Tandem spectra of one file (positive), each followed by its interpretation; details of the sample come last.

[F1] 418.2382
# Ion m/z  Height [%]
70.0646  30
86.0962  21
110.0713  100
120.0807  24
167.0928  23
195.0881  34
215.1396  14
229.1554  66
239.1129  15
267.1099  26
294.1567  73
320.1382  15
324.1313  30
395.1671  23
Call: Low-mass fragments fit 120.0807 C8H10N+, 86.0962 C5H12N+, 70.0646 C4H8N+. Often a marker: 120.0807 (phenylalanine immonium), 86.0962 (leucine or isoleucine immonium), 70.0646 (proline immonium); isomers are possible. No confident formula. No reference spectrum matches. It comes off at 195 s.

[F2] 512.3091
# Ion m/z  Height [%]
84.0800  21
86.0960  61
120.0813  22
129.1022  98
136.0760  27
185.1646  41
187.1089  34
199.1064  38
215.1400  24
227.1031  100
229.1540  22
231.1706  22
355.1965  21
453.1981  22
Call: Low-mass fragments fit 136.0760 C8H10NO+, 129.1022 C6H13N2O+, 120.0813 C8H10N+, 86.0960 C5H12N+, 84.0800 C5H10N+. Often a marker: 136.0760 (tyrosine immonium), 120.0813 (phenylalanine immonium), 86.0960 (leucine or isoleucine immonium); isomers are possible. No confident formula. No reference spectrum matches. It comes off at 198 s.

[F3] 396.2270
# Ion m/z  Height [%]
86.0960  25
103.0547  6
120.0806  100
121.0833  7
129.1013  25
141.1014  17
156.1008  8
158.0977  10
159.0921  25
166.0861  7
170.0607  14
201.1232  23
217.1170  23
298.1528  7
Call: Low-mass fragments fit 159.0921 C10H11N2+, 120.0806 C8H10N+, 103.0547 C8H7+, 86.0960 C5H12N+. Often a marker: 159.0921 (tryptophan immonium), 120.0806 (phenylalanine immonium), 86.0960 (leucine or isoleucine immonium); isomers are possible. No confident formula. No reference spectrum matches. It comes off at 199 s.

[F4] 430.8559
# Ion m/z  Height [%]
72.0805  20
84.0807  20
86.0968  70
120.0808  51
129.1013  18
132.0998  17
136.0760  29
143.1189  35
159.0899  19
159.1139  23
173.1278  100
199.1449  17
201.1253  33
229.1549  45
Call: Low-mass fragments fit 136.0760 C8H10NO+, 120.0808 C8H10N+, 86.0968 C5H12N+, 84.0807 C5H10N+, 72.0805 C4H10N+. Often a marker: 136.0760 (tyrosine immonium), 120.0808 (phenylalanine immonium), 86.0968 (leucine or isoleucine immonium); isomers are possible. No confident formula. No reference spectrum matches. It comes off at 200 s.

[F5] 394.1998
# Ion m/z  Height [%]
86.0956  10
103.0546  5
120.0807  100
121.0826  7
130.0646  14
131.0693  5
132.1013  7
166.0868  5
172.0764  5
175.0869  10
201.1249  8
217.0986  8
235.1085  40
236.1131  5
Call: Ion C19H28N3O6+, likely [M+H]+ of C19H27N3O6; structure open. Likely class: Polypeptides. It comes off at 201 s.
Fragment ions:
  86.0956: C5H12N+
  103.0546: C8H7+
  120.0807: C8H10N+
  130.0646: C9H8N+
  132.1013: C6H14NO2+
  166.0868: C9H12NO2+
  172.0764: C11H10NO+
  175.0869: C10H11N2O+
  235.1085: C12H15N2O3+
Structure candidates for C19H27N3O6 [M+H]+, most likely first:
  Asp-Phe-Leu, CC(C)CC(NC(=O)C(Cc1ccccc1)NC(=O)C(N)CC(=O)O)C(=O)O: 30%
  Asp-Phe-Ile, CCC(C)C(NC(=O)C(Cc1ccccc1)NC(=O)C(N)CC(=O)O)C(=O)O: 18%
  not listed: 52%

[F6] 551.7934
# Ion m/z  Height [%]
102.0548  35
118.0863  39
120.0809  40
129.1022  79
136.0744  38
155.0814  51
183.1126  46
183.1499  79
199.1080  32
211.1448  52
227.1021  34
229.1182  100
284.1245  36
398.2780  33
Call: Low-mass fragments fit 155.0814 C7H11N2O2+, 129.1022 C6H13N2O+, 120.0809 C8H10N+, 118.0863 C5H12NO2+, 102.0548 C4H8NO2+. Often a marker: 120.0809 (phenylalanine immonium); isomers are possible. No confident formula. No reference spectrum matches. It comes off at 202 s.

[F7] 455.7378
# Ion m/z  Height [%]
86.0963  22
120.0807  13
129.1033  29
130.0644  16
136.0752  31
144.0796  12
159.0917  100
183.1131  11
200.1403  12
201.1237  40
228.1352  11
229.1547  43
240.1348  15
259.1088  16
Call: Low-mass fragments fit 159.0917 C10H11N2+, 130.0644 C9H8N+, 120.0807 C8H10N+, 86.0963 C5H12N+. Often a marker: 159.0917 (tryptophan immonium), 130.0644 (indole methylene), 86.0963 (leucine or isoleucine immonium); isomers are possible. No confident formula. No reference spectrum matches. It comes off at 204 s.

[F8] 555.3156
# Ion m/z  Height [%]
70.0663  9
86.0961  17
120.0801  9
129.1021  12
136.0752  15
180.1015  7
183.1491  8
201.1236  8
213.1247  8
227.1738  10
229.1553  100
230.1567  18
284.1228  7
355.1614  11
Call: Low-mass fragments fit 129.1021 C6H13N2O+, 120.0801 C8H10N+, 86.0961 C5H12N+. Often a marker: 86.0961 (leucine or isoleucine immonium); isomers are possible. No confident formula. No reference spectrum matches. It comes off at 210 s.

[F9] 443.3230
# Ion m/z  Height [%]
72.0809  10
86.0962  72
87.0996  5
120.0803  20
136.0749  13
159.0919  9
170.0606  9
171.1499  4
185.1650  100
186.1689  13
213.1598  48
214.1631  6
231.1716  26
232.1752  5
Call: Best ion formula, uncertain: C22H43N4O5+. It comes off at 212 s.
Fragment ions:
  72.0809: C4H10N+
  86.0962: C5H12N+
  120.0803: C8H10N+
  136.0749: C8H10NO+
  159.0919: C10H11N2+
  170.0606: C11H8NO+
  171.1499: C9H19N2O+
  185.1650: C10H21N2O+
  213.1598: C11H21N2O2+
  231.1716: C14H21N3+•

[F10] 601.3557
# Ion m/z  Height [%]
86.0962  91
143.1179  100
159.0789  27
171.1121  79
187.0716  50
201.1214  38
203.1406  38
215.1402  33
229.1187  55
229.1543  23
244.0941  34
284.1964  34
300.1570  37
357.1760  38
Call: Ion C27H49N6O9+, likely [M+H]+ of C27H48N6O9; structure open. It comes off at 219 s.
Fragment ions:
  86.0962: C5H12N+
  143.1179: C7H15N2O+
  159.0789: C9H9N3+•
  171.1121: C8H15N2O2+
  203.1406: C12H17N3+•
  229.1543: C11H21N2O3+
  284.1964: C14H26N3O3+
  357.1760: C15H25N4O6+

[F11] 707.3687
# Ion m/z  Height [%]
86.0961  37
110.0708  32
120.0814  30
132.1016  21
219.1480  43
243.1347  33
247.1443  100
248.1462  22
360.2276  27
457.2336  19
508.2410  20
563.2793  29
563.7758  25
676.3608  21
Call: Low-mass fragments fit 120.0814 C8H10N+, 110.0708 C5H8N3+, 86.0961 C5H12N+. Often a marker: 120.0814 (phenylalanine immonium), 110.0708 (histidine immonium), 86.0961 (leucine or isoleucine immonium); isomers are possible. No confident formula. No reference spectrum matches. It comes off at 223 s.

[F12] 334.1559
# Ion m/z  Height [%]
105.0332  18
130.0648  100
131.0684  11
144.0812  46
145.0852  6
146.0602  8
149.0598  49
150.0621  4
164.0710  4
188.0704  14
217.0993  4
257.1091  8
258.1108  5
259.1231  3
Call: Ion C20H20N3O2+, likely [M+H]+ of C20H19N3O2; structure open. Likely class: Indoles and derivatives. It comes off at 227 s.
Fragment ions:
  105.0332: C7H5O+
  130.0648: C9H8N+
  144.0812: C10H10N+
  146.0602: C9H8NO+
  149.0598: C9H9O2+
  164.0710: C9H10NO2+
  188.0704: C11H10NO2+
Structure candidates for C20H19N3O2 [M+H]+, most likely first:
  O=C(O)C(Cc1c[nH]c2ccccc12)NCc1c[nH]c2ccccc12: 30%
  CC1(OC(=O)C(N)Cc2c[nH]c3ccccc23)C=Nc2ccccc21: 5%
  not listed: 65%

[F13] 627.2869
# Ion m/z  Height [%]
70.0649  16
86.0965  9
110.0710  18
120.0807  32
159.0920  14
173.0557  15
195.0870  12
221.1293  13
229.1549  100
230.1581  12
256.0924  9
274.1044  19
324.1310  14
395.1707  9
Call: Low-mass fragments fit 173.0557 C6H9N2O4+, 159.0920 C10H11N2+, 120.0807 C8H10N+, 110.0710 C5H8N3+, 86.0965 C5H12N+, 70.0649 C4H8N+. Often a marker: 120.0807 (phenylalanine immonium), 110.0710 (histidine immonium), 70.0649 (proline immonium); isomers are possible. No confident formula. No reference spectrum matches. It comes off at 228 s.

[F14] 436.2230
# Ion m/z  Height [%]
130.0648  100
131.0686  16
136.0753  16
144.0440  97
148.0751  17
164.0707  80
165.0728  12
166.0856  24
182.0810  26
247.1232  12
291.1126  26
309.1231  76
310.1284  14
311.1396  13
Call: Best ion formula, uncertain: C25H30N3O4+. It comes off at 276 s.
Fragment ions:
  130.0648: C9H8N+
  136.0753: C8H10NO+
  144.0440: C9H6NO+
  148.0751: C9H10NO+
  164.0707: C9H10NO2+
  166.0856: C9H12NO2+
  182.0810: C9H12NO3+
  247.1232: C17H15N2+
  291.1126: C18H15N2O2+
  309.1231: C18H17N2O3+
  311.1396: C18H19N2O3+

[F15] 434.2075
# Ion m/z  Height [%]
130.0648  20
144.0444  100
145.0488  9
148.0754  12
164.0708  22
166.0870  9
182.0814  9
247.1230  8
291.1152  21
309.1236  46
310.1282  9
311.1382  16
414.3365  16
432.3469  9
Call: Low-mass fragments fit 166.0870 C9H12NO2+, 130.0648 C9H8N+. Often a marker: 130.0648 (indole methylene); isomers are possible. No confident formula. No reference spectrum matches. It comes off at 278 s.

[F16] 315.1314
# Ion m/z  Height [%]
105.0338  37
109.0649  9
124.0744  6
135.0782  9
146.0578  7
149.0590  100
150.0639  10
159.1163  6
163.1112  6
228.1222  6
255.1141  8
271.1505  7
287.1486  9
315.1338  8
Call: Low-mass fragments fit 159.1163 C12H15+, 109.0649 C7H9O+. No confident formula. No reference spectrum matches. It comes off at 278 s.

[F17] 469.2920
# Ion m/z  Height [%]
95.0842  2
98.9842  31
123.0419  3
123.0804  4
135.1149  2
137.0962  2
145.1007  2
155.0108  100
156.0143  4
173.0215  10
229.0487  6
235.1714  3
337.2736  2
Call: Tentatively the lipid LPG O-16:1 (C22H45O8P, [M+H]+). It comes off at 418 s.
Fragment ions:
  98.9842: H4O4P+
  155.0108: C3H8O5P+
  173.0215: C3H10O6P+

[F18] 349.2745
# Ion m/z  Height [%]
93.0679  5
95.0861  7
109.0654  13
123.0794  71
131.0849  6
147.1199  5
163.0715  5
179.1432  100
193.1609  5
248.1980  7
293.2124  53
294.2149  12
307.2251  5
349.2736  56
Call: Best ion formula, uncertain: C22H37O3+. The call may need more than this one scan. It comes off at 431 s.
Fragment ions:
  95.0861: C7H11+
  109.0654: C7H9O+
  123.0794: C8H11O+
  131.0849: C10H11+
  179.1432: C12H19O+
  293.2124: C18H29O3+ (C4H8 lost)
  307.2251: C19H31O3+ (C3H6 lost)
  349.2736: C22H37O3+ (precursor)
Structure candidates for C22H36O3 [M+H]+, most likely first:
  12,15-Epoxy-13,14-dimethyleicosa-10,12,14-trienoic acid, CCCCCc1oc(C=CCCCCCCCCC(=O)O)c(C)c1C: 22%
  not listed: 78%

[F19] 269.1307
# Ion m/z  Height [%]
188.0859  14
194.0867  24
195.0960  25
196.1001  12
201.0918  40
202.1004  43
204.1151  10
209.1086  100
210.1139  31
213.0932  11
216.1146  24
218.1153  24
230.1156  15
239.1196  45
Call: Mass differences fit CH2O to 239.1196, C2H4O2 to 209.1086. No confident formula. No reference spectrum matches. It comes off at 433 s.

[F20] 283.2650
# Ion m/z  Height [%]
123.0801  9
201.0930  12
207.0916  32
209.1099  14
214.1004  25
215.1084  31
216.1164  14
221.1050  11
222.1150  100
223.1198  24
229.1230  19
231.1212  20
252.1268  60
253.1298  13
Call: No confident formula. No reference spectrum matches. It comes off at 466 s.

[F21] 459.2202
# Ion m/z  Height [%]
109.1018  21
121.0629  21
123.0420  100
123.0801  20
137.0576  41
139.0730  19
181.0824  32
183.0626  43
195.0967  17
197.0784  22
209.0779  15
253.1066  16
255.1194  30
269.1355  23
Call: Low-mass fragments fit 109.1018 C8H13+. No confident formula. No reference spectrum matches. It comes off at 578 s.

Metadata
Organism: Homo sapiens
MS platform: maXis
Preparation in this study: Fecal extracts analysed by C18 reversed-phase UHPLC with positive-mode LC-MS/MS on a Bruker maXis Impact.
Treatment: baseline before ketone supplementation
Material: feces
Time: baseline
Method: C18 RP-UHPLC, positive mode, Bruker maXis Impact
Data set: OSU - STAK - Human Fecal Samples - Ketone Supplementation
Tags: fecal, ketone, human
Repository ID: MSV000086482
